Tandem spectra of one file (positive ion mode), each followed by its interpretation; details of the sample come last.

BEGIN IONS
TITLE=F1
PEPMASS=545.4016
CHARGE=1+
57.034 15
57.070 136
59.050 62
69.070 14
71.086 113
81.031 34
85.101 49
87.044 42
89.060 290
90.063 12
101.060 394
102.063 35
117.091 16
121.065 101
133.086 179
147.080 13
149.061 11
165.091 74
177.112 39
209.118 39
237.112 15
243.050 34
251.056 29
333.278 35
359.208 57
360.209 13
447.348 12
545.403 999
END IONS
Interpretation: [M+Na]+ of C28H58O8; a weak lead is CCCCCCCCCCCCCCOCCOCCOCCOCCOCCOCCOCCO or something close to it. Another ion of the same compound would help confirm this. Estimated probability 0.51. Retention 5.1 min.

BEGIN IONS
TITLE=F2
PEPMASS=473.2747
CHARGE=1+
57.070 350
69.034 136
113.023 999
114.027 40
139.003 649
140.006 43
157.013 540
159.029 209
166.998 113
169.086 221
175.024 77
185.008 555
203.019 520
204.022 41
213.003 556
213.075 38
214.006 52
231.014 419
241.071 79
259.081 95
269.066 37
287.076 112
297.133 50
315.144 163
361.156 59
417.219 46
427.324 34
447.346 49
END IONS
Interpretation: Likely formula C24H40O9 ([M+H]+, ion C24H41O9+). Estimated probability 0.80. Retention 5.0 min.
Candidates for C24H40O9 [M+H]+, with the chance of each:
tetrabutyl oxolane-2,3,4,5-tetracarboxylate, CCCCOC(=O)C1OC(C(=O)OCCCC)C(C(=O)OCCCC)C1C(=O)OCCCC, p=0.15
tetrakis(2-methylpropyl) oxolane-2,3,4,5-tetracarboxylate, CC(C)COC(=O)C1OC(C(=O)OCC(C)C)C(C(=O)OCC(C)C)C1C(=O)OCC(C)C, p=0.13
something else, p=0.72

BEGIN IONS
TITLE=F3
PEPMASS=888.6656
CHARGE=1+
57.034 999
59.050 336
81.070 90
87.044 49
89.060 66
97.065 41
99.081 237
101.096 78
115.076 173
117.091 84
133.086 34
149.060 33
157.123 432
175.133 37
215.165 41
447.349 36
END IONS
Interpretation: Ion formula probably C45H94NO15+. Estimated probability 0.55. Retention 5.1 min.
Candidates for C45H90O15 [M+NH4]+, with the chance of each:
C=CCOC(C)COC(C)COC(C)COC(C)COC(C)COC(C)COC(C)COC(C)COC(C)COC(C)COC(C)COC(C)COC(C)COC(C)CO (in silico), p=0.10
something else, p=0.90

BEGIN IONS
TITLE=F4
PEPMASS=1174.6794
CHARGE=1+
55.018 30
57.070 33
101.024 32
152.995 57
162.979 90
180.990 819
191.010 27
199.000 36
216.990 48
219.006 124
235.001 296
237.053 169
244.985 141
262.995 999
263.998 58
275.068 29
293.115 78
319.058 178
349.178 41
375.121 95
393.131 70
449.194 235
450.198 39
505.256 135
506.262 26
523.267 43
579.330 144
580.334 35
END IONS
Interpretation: Likely formula C28H51O10P ([2M+NH4]+, ion C56H106NO20P2+). Another ion of the same compound would help confirm this. Estimated probability 0.78. Retention 5.1 min.

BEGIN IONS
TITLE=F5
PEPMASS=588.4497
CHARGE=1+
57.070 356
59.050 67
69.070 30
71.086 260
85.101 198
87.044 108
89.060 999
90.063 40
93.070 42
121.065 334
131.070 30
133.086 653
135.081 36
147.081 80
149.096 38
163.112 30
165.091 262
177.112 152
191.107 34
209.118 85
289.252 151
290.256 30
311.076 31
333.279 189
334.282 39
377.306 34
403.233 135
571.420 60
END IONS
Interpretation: [M+NH4]+ of C32H58O8; a weak lead is CCCCCCCCCCCCc1ccc(OCCOCCOCCOCCOCCOCCOCCO)cc1 or something close to it. Estimated probability 0.52. Retention 5.0 min.
Candidates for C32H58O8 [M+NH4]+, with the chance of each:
CCCCCCCCCCCCc1ccc(OCCOCCOCCOCCOCCOCCOCCO)cc1, p=0.09
CCCCCCCCCCC(C)c1ccc(OCCOCCOCCOCCOCCOCCOCCO)cc1 (in silico), p=0.03
something else, p=0.88

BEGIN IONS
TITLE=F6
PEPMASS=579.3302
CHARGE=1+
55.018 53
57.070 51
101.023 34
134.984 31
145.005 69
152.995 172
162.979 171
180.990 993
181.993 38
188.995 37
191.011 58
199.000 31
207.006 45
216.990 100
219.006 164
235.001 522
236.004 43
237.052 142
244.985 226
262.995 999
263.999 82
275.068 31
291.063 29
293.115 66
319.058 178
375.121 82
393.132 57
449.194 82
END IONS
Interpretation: Ion formula probably C28H52O10P+. Estimated probability 0.67. Retention 5.1 min.

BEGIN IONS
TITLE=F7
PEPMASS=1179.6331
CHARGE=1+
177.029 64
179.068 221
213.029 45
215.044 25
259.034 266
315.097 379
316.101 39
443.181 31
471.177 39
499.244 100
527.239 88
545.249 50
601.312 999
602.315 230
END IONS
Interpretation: The ion is C56H102NaO20P2+. Another ion of the same compound would help confirm this. Much of the strong signal is not assigned to this ion. Retention 5.1 min.

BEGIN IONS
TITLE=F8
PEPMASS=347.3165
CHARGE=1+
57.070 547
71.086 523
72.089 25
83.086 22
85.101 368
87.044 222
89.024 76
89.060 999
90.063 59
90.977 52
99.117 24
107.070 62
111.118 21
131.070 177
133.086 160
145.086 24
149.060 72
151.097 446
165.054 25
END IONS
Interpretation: [M+H]+ of C20H42O4; a weak lead is 2-[2-(2-tetradecoxyethoxy)ethoxy]ethanol, CCCCCCCCCCCCCCOCCOCCOCCO or something close to it. Estimated probability 0.69. Retention 5.0 min.
Candidates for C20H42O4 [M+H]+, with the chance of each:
2-[2-(2-tetradecoxyethoxy)ethoxy]ethanol, CCCCCCCCCCCCCCOCCOCCOCCO, p=0.69
something else, p=0.31

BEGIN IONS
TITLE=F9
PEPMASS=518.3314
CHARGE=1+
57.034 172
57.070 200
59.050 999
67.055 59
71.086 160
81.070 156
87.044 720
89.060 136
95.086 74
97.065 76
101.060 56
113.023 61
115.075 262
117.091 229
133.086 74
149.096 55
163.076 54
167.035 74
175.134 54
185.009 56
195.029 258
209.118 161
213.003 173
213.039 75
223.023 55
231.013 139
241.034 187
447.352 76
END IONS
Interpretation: Likely formula C26H44O9 ([M+NH4]+, ion C26H48NO9+). Estimated probability 0.74. Retention 5.0 min.

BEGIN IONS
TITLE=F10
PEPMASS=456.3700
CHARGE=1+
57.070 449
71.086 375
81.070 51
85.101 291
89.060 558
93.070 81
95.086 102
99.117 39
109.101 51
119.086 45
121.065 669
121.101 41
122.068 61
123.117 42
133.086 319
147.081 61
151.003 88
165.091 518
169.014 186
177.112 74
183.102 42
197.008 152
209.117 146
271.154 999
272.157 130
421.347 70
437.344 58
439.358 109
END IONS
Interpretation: By mass alone: 109.101 C8H13+, 95.086 C7H11+, 93.070 C7H9+, 89.060 C4H9O2+, 85.101 C6H13+, 81.070 C6H9+, 71.086 C5H11+, 57.070 C4H9+. Retention 5.1 min.

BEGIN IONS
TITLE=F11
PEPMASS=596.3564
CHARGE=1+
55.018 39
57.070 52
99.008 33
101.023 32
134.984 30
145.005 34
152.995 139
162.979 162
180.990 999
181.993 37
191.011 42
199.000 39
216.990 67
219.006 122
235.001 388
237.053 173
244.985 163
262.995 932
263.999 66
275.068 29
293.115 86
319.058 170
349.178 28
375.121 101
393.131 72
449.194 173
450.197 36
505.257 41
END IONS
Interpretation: Ion formula probably C28H55NO10P+. Estimated probability 0.64. Retention 5.1 min.

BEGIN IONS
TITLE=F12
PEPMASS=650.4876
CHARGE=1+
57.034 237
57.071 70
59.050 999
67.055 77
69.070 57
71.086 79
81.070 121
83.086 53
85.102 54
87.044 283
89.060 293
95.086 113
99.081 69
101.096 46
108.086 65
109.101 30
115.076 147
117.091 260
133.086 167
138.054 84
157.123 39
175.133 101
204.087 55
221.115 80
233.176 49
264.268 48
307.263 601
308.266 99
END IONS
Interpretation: Ion formula probably C34H68NO10+. Another ion of the same compound would help confirm this. Estimated probability 0.69. Retention 5.1 min.

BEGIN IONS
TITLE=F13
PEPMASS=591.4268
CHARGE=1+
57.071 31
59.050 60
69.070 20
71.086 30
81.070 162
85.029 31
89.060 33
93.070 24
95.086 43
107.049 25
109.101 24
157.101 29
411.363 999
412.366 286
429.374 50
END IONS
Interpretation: Neutral losses: C6H12O6 to 411.363. Likely formula C35H58O7 ([M+H]+, ion C35H59O7+). Estimated probability 0.86. Retention 5.1 min.
Candidates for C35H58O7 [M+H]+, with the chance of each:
CCC(CCC(C)C1CCC2C3C(=O)C=C4CC(OC5OC(CO)C(O)C(O)C5O)CCC4(C)C3CCC12C)C(C)C, p=0.49
something else, p=0.51

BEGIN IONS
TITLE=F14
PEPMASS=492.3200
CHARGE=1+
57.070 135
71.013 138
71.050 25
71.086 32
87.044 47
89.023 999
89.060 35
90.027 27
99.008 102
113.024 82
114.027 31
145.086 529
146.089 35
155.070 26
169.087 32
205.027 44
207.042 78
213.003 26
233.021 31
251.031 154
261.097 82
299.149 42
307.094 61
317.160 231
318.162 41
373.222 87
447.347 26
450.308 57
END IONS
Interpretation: Likely formula C24H42O9 ([M+NH4]+, ion C24H46NO9+). Estimated probability 0.88. Retention 5.1 min.
Candidates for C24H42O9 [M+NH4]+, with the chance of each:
CCCCOC(=O)CC(OC(CC(=O)OCCCC)C(=O)OCCCC)C(=O)OCCCC (in silico), p=0.11
something else, p=0.89

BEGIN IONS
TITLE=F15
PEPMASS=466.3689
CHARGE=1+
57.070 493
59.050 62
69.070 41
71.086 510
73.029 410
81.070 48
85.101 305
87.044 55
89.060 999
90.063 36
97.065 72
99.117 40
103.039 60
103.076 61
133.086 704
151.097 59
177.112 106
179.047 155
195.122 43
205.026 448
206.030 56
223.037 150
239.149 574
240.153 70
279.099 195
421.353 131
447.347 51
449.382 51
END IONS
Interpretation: By mass alone: 133.086 C6H13O3+, 97.065 C6H9O+, 89.060 C4H9O2+, 85.101 C6H13+, 73.029 C3H5O2+, 71.086 C5H11+, 59.050 C3H7O+, 57.070 C4H9+. Retention 5.1 min.

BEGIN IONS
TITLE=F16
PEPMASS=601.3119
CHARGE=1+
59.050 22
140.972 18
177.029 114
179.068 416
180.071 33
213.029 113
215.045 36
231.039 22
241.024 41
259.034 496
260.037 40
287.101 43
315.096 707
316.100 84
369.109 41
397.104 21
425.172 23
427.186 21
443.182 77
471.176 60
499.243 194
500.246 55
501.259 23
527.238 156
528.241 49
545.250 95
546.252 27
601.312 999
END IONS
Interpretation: Neutral losses: C4H8 to 545.250. Likely formula C28H51O10P ([M+Na]+, ion C28H51NaO10P+). Estimated probability 0.84. Retention 5.1 min.

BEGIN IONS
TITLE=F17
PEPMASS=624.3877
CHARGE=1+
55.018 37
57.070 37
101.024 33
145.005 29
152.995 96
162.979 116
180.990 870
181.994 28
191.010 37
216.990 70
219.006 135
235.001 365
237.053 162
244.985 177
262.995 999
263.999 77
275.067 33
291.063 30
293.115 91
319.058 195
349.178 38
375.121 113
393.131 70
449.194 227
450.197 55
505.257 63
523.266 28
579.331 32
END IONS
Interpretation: Ion formula probably C30H59NO10P+. Estimated probability 0.67. Retention 5.1 min.

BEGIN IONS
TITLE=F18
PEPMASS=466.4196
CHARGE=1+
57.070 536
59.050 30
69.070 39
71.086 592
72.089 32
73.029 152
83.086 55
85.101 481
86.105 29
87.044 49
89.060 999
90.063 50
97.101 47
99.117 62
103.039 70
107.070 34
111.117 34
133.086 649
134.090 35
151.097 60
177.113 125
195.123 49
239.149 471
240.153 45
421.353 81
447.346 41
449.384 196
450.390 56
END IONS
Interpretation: By mass alone: 103.039 C4H7O3+, 99.117 C7H15+, 89.060 C4H9O2+, 85.101 C6H13+, 83.086 C6H11+, 73.029 C3H5O2+, 71.086 C5H11+, 57.070 C4H9+. Retention 5.0 min.

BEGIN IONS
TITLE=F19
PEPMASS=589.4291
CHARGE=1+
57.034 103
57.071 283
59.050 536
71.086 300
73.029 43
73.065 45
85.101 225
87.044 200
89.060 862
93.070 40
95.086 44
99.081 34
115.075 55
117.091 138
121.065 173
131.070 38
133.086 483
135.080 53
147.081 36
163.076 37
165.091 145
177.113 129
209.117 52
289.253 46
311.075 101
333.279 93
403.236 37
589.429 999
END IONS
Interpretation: Ion formula probably C30H62NaO9+. Another ion of the same compound would help confirm this. Estimated probability 0.71. Retention 5.1 min.

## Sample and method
Organism or sample type: Homo sapiens
Mass spectrometer: Q Exactive
Study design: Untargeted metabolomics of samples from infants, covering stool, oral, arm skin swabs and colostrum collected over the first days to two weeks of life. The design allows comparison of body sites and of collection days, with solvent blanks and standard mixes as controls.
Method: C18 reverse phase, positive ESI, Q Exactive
Material: feces
Extract: ethanol-water (9:1)
Time: day 6
Tags: SEED, untargeted metabolomics, fecal
Repository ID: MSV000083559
